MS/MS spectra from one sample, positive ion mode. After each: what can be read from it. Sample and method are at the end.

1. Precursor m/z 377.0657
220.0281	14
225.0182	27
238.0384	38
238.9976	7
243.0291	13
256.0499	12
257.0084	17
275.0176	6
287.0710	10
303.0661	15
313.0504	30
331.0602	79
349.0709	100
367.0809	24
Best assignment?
Mass differences fit CO to 349.0709, CH2O2 to 331.0602, CH2O2 + H2O to 313.0504, C2H2O3 to 303.0661. RT 5.0 min. Collision energy 32.

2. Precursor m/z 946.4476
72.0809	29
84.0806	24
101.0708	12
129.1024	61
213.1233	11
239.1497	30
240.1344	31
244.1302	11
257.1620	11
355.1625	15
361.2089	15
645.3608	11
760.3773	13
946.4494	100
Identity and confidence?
Small ions: 129.1024 C6H13N2O+, 101.0708 C4H9N2O+, 84.0806 C5H10N+, 72.0809 C4H10N+. Commonly read as 84.0806 (lysine or pipecolate immonium), though other structures fit. RT 4.8 min. Collision energy 32.

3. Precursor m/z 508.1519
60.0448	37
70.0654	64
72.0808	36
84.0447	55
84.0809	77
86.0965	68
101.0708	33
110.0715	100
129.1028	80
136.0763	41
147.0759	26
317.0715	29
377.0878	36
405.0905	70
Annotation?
Small ions: 136.0763 C8H10NO+, 129.1028 C6H13N2O+, 110.0715 C5H8N3+, 101.0708 C4H9N2O+, 86.0965 C5H12N+, 84.0809 C5H10N+, 84.0447 C4H6NO+, 72.0808 C4H10N+, 70.0654 C4H8N+, 60.0448 C2H6NO+. Commonly read as 136.0763 (tyrosine immonium), 110.0715 (histidine immonium), 86.0965 (leucine or isoleucine immonium), though other structures fit. Tentative formulas, best first: C17H26N5O13+ 0.38. RT 4.7 min. Collision energy 32.

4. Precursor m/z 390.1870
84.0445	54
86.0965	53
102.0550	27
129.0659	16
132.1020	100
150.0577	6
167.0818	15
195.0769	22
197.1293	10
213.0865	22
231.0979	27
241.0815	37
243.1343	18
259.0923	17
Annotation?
[M+H]+ of C16H27N3O8; a weak lead is Glu-Glu-Leu, CC(C)CC(NC(=O)C(CCC(=O)O)NC(=O)C(N)CCC(=O)O)C(=O)O or something close to it. Confidence 0.52. RT 5.0 min. Collision energy 32.
Chance of each structure for C16H27N3O8 [M+H]+: Glu-Glu-Leu, CC(C)CC(NC(=O)C(CCC(=O)O)NC(=O)C(N)CCC(=O)O)C(=O)O (34%); Glu-Glu-Ile, CCC(C)C(NC(=O)C(CCC(=O)O)NC(=O)C(N)CCC(=O)O)C(=O)O (10%); something else (56%)
Assigned peaks: 84.0445 C4H6NO+; 86.0965 C5H12N+; 102.0550 C4H8NO2+; 129.0659 C5H9N2O2+; 132.1020 C6H14NO2+; 167.0818 C8H11N2O2+; 195.0769 C9H11N2O3+ (C7H17NO5 lost); 197.1293 C10H17N2O2+ (C6H11NO6 lost); 213.0865 C9H13N2O4+ (C7H15NO4 lost); 231.0979 C9H15N2O5+ (C7H13NO3 lost); 241.0815 C10H13N2O5+ (C6H15NO3 lost); 243.1343 C11H19N2O4+ (C5H9NO4 lost); 259.0923 C10H15N2O6+ (C6H13NO2 lost)

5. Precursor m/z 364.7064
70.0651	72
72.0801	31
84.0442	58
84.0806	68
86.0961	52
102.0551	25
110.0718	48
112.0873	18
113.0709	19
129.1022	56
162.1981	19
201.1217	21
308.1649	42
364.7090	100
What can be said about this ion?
Small ions: 129.1022 C6H13N2O+, 113.0709 C5H9N2O+, 112.0873 C5H10N3+, 110.0718 C5H8N3+, 102.0551 C4H8NO2+, 86.0961 C5H12N+, 84.0806 C5H10N+, 84.0442 C4H6NO+, 70.0651 C4H8N+. Commonly read as 110.0718 (histidine immonium), 86.0961 (leucine or isoleucine immonium), 84.0806 (lysine or pipecolate immonium), though other structures fit. RT 4.7 min. Collision energy 32.

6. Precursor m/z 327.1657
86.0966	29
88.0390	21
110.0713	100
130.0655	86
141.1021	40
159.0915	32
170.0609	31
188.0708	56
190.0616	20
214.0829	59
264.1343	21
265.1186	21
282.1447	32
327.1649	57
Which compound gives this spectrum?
Ion formula C14H23N4O5+; adduct and structure open. A better scan would help confirm this. Confidence 0.97. RT 4.6 min. Collision energy 32.
Assigned peaks: 86.0966 C5H12N+; 88.0390 C3H6NO2+; 110.0713 C5H8N3+; 130.0655 C9H8N+ (C5H15N3O5 lost); 141.1021 C7H13N2O+ (C7H10N2O4 lost); 159.0915 C10H11N2+ (C4H12N2O5 lost); 170.0609 C11H8NO+ (C3H15N3O4 lost); 188.0708 C11H10NO2+ (C3H13N3O3 lost); 214.0829 C8H12N3O4+ (C6H11NO lost); 264.1343 C13H18N3O3+ (CH5NO2 lost); 265.1186 C13H17N2O4+ (CH6N2O lost); 282.1447 C13H20N3O4+ (CH3NO lost); 327.1649 C14H23N4O5+ precursor

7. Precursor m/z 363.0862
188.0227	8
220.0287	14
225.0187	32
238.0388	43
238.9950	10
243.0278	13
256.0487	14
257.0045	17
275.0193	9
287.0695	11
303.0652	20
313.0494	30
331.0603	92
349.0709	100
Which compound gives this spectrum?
Mass differences fit CH4O to 331.0603, C2H4O2 to 303.0652. RT 5.0 min. Collision energy 32.

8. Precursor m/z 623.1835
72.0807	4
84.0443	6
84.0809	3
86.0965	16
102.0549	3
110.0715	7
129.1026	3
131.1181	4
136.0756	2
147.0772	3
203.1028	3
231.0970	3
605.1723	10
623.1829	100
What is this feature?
Mass differences fit H2O to 605.1723. Small ions: 136.0756 C8H10NO+, 131.1181 C6H15N2O+, 129.1026 C6H13N2O+, 110.0715 C5H8N3+, 102.0549 C4H8NO2+, 86.0965 C5H12N+, 84.0809 C5H10N+, 84.0443 C4H6NO+, 72.0807 C4H10N+. Commonly read as 110.0715 (histidine immonium), 86.0965 (leucine or isoleucine immonium), 84.0809 (lysine or pipecolate immonium), though other structures fit. The spectrum may be mixed. RT 4.9 min. Collision energy 32.

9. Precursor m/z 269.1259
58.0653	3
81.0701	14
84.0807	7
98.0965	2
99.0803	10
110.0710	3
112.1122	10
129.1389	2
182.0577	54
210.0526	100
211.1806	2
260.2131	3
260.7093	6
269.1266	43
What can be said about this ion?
[M+Na]+ of C14H18N2O2; probably Hypaphorine, C[N+](C)(C)C(Cc1c[nH]c2ccccc12)C(=O)O or a near isomer. Confidence 0.75. RT 4.8 min. Collision energy 32.
Chance of each structure: Hypaphorine, C[N+](C)(C)C(Cc1c[nH]c2ccccc12)C(=O)O as [M+Na]+ (41%); 3-(1H-indol-3-yl)-2-(propylamino)propanoic acid, CCCNC(Cc1c[nH]c2ccccc12)C(=O)O as [M+Na]+ (22%); 3-(1H-indol-3-yl)-2-(propan-2-ylamino)propanoic acid, CC(C)NC(Cc1c[nH]c2ccccc12)C(=O)O as [M+Na]+ (5%); something else (32%)
Assigned peaks: 81.0701 C6H9+ (C8H9N2NaO2 lost); 84.0807 C5H10N+ (C9H8NNaO2 lost); 99.0803 C6H11O+ (C8H7N2NaO lost); 112.1122 C7H14N+ (C7H4NNaO2 lost); 182.0577 C10H9NNaO+ (C4H9NO lost); 210.0526 C11H9NNaO2+ (C3H9N lost); 269.1266 C14H18N2NaO2+ precursor

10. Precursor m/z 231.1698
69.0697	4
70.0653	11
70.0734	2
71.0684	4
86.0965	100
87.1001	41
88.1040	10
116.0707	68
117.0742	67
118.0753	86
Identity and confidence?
Small ions: 116.0707 C5H10NO2+, 86.0965 C5H12N+, 70.0653 C4H8N+. Commonly read as 86.0965 (leucine or isoleucine immonium), though other structures fit. The spectrum may be mixed. RT 4.7 min. Collision energy 32.

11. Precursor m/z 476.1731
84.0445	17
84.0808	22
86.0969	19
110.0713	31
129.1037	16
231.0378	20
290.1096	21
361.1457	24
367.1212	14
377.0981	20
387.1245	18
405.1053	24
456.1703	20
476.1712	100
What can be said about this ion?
Small ions: 110.0713 C5H8N3+, 86.0969 C5H12N+, 84.0808 C5H10N+, 84.0445 C4H6NO+. Commonly read as 110.0713 (histidine immonium), 86.0969 (leucine or isoleucine immonium), 84.0808 (lysine or pipecolate immonium), though other structures fit. RT 4.6 min. Collision energy 32.

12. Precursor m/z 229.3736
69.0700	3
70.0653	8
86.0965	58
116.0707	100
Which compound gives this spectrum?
Unassigned. The spectrum may be mixed. RT 4.7 min. Collision energy 32.

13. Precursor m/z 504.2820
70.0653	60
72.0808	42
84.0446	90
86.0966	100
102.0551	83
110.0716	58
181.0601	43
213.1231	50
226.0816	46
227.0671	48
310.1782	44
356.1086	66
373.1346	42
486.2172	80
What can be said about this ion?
[M+H]+ of C25H37N5O6; probably O=C(O)C1CCCN1C(=O)C1CCCN1C(=O)C1CCCN1C(=O)C1CCCN1C(=O)C1CCCN1 or a near isomer. A better scan would help confirm this. Confidence 0.72. The spectrum may be mixed. RT 4.9 min. Collision energy 32.
Chance of each structure for C25H37N5O6 [M+H]+: O=C(O)C1CCCN1C(=O)C1CCCN1C(=O)C1CCCN1C(=O)C1CCCN1C(=O)C1CCCN1 (72%); something else (28%)
Assigned peaks: 70.0653 C4H8N+; 72.0808 C4H10N+; 84.0446 C4H6NO+; 86.0966 C5H12N+; 102.0551 C4H8NO2+; 110.0716 C5H8N3+; 181.0601 C8H9N2O3+; 213.1231 C10H17N2O3+; 226.0816 C9H12N3O4+; 227.0671 C9H11N2O5+

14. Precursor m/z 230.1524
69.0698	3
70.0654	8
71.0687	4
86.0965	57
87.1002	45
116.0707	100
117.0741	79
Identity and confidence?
Small ions: 86.0965 C5H12N+, 70.0654 C4H8N+. Commonly read as 86.0965 (leucine or isoleucine immonium), though other structures fit. The spectrum may be mixed. RT 4.7 min. Collision energy 32.

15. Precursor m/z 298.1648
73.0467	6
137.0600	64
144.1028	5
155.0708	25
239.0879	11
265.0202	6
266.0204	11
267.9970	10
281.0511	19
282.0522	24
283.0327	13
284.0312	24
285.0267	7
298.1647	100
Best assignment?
Ion formula C15H24NO5+; adduct and structure open. A better scan would help confirm this. RT 4.7 min. Collision energy 32.

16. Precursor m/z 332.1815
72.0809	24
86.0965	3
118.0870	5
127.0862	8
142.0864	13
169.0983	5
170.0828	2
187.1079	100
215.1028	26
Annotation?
[M+H]+ of C14H25N3O6; a weak lead is Asp-Val-Val, CC(C)C(NC(=O)C(NC(=O)C(N)CC(=O)O)C(C)C)C(=O)O or something close to it. Confidence 0.63. RT 4.9 min. Collision energy 32.
Chance of each structure for C14H25N3O6 [M+H]+: Asp-Val-Val, CC(C)C(NC(=O)C(NC(=O)C(N)CC(=O)O)C(C)C)C(=O)O (63%); something else (37%)
Assigned peaks: 72.0809 C4H10N+; 118.0870 C5H12NO2+; 127.0862 C6H11N2O+; 142.0864 C7H12NO2+ (C7H14N2O4 lost); 169.0983 C8H13N2O2+ (C6H13NO4 lost); 187.1079 C8H15N2O3+ (C6H11NO3 lost); 215.1028 C9H15N2O4+ (C5H11NO2 lost)

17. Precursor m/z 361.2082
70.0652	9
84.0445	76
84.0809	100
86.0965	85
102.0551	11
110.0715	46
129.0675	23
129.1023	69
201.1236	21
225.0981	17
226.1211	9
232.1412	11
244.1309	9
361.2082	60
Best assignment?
Tentative composition C15H29N4O6+. Another ion of the same compound would help confirm this. Confidence 0.69. The spectrum may be mixed. RT 4.9 min. Collision energy 32.
Assigned peaks: 70.0652 C4H8N+; 84.0445 C4H6NO+; 84.0809 C5H10N+; 86.0965 C5H12N+; 102.0551 C4H8NO2+; 110.0715 C5H8N3+; 129.1023 C6H13N2O+; 201.1236 C9H17N2O3+ (C6H12N2O3 lost); 361.2082 C15H29N4O6+ precursor

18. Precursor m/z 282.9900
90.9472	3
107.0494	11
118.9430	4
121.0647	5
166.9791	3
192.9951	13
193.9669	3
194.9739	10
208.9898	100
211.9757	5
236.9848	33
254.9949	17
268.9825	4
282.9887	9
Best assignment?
Reads as iron adduct ion (FeC10H11O6+). Confidence 0.75. RT 4.7 min. Collision energy 32.

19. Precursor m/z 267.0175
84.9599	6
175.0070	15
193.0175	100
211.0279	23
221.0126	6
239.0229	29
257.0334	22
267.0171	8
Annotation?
Reads as metal adduct ion. Confidence 0.89. RT 4.7 min. Collision energy 32.

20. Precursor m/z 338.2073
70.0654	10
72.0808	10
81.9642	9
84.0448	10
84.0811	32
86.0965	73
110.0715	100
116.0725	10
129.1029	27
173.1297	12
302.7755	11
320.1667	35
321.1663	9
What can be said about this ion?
Small ions: 129.1029 C6H13N2O+, 110.0715 C5H8N3+, 86.0965 C5H12N+, 84.0811 C5H10N+, 84.0448 C4H6NO+, 72.0808 C4H10N+, 70.0654 C4H8N+. Commonly read as 110.0715 (histidine immonium), 86.0965 (leucine or isoleucine immonium), 84.0811 (lysine or pipecolate immonium), though other structures fit. RT 4.8 min. Collision energy 32.

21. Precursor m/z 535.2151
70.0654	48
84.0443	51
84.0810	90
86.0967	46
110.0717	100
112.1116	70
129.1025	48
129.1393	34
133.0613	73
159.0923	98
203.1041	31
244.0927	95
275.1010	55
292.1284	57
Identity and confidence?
Small ions: 159.0923 C10H11N2+, 129.1393 C7H17N2+, 129.1025 C6H13N2O+, 112.1116 C7H14N+, 110.0717 C5H8N3+, 86.0967 C5H12N+, 84.0810 C5H10N+, 84.0443 C4H6NO+, 70.0654 C4H8N+. Commonly read as 159.0923 (tryptophan immonium), 110.0717 (histidine immonium), 86.0967 (leucine or isoleucine immonium), though other structures fit. Tentative formulas, best first: C23H31N6O9+ 0.14. The spectrum may be mixed. RT 4.8 min. Collision energy 32.

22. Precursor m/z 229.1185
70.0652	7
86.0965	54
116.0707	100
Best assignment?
Tentative composition C10H17N2O4+. May be an in-source fragment. Confidence 0.59. The spectrum may be mixed. RT 4.9 min. Collision energy 32.
Assigned peaks: 70.0652 C4H8N+ (C6H9NO4 lost); 86.0965 C5H12N+ (C5H5NO4 lost); 116.0707 C5H10NO2+ (C5H7NO2 lost)

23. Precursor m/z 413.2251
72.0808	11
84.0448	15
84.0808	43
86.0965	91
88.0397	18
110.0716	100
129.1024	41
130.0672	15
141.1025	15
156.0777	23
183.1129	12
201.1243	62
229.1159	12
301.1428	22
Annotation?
Tentative composition C16H29N8O5+. This spectrum alone may not be enough to confirm it. Confidence 0.60. The spectrum may be mixed. RT 4.7 min. Collision energy 32.
Assigned peaks: 72.0808 C4H10N+; 84.0448 C4H6NO+; 84.0808 C5H10N+; 86.0965 C5H12N+; 88.0397 C3H6NO2+; 110.0716 C5H8N3+; 129.1024 C6H13N2O+; 141.1025 C7H13N2O+; 156.0777 C6H10N3O2+; 183.1129 C9H15N2O2+; 201.1243 C9H17N2O3+

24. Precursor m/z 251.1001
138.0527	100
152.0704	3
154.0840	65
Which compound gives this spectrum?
Likely formula C10H16N2O4 ([M+Na]+, ion C10H16N2NaO4+). A better scan would help confirm this. Confidence 0.77. The spectrum may be mixed. RT 4.9 min. Collision energy 32.
Assigned peaks: 138.0527 C5H9NNaO2+ (C5H7NO2 lost); 154.0840 C6H13NNaO2+ (C4H3NO2 lost)

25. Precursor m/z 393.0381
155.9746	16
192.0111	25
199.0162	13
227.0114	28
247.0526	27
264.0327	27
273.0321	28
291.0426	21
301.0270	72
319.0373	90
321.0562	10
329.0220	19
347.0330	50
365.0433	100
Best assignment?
Reads as iron adduct ion (FeC15H17N2O7+). Confidence 0.77. RT 5.0 min. Collision energy 32.

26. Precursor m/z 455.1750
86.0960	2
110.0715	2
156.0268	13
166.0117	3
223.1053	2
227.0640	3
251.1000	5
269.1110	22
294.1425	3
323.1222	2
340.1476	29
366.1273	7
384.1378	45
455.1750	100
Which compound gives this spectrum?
Tentative composition C17H28N4NaO9+. Confidence 0.51. RT 4.8 min. Collision energy 32.
Assigned peaks: 110.0715 C5H8N3+; 156.0268 C4H7NNaO4+; 166.0117 C5H5NNaO4+; 223.1053 C9H16N2NaO3+; 227.0640 C7H12N2NaO5+; 251.1000 C10H16N2NaO4+; 269.1110 C10H18N2NaO5+ (C7H10N2O4 lost); 294.1425 C12H21N3NaO4+ (C5H7NO5 lost); 323.1222 C13H20N2NaO6+ (C4H8N2O3 lost); 340.1476 C13H23N3NaO6+ (C4H5NO3 lost); 366.1273 C14H21N3NaO7+ (C3H7NO2 lost); 384.1378 C14H23N3NaO8+ (C3H5NO lost); 455.1750 C17H28N4NaO9+ precursor

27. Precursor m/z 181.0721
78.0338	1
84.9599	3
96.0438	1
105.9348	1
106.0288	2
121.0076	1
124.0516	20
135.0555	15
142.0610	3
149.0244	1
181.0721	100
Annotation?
Ion formula C7H9N4O2+; adduct and structure open. RT 4.9 min. Collision energy 32.

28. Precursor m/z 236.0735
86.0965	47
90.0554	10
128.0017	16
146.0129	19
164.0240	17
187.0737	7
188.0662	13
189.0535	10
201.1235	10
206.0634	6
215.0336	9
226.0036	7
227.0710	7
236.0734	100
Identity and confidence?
Mass differences fit CH2O to 206.0634. Small ions: 90.0554 C3H8NO2+. RT 4.8 min. Collision energy 32.

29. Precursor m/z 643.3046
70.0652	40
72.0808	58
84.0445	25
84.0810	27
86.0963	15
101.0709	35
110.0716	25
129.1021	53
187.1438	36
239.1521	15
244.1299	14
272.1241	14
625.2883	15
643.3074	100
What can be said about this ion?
Small ions: 129.1021 C6H13N2O+, 110.0716 C5H8N3+, 101.0709 C4H9N2O+, 86.0963 C5H12N+, 84.0810 C5H10N+, 84.0445 C4H6NO+, 72.0808 C4H10N+, 70.0652 C4H8N+. Commonly read as 110.0716 (histidine immonium), 86.0963 (leucine or isoleucine immonium), 84.0810 (lysine or pipecolate immonium), though other structures fit. The spectrum may be mixed. RT 4.9 min. Collision energy 32.

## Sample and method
Organism: Homo sapiens
Instrument: Thermo Q Exactive HF-X Orbitrap
Preparation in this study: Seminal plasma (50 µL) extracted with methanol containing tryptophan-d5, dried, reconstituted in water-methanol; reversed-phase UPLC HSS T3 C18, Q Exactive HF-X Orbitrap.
Material: seminal plasma
Birth outcome: Live birth
Clinical group: low semen quality
Sample: seminal quality: LSQ; chromatography: Reversed phase; Acquity UPLC HSS T3 C18 (100 x 2.1mm, 1.8um)
Data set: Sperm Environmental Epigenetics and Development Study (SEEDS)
